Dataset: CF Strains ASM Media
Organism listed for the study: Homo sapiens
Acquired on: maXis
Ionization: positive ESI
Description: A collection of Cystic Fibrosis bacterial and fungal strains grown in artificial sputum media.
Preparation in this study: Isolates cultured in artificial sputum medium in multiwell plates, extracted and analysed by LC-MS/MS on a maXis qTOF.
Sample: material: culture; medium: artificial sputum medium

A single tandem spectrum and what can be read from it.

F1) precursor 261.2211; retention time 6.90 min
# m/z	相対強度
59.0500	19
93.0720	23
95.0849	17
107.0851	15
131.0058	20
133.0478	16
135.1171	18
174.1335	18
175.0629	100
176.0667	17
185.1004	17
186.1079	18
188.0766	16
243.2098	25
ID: Ion formula probably C18H29O+. Some main peaks are unassigned, so the spectrum may be mixed.
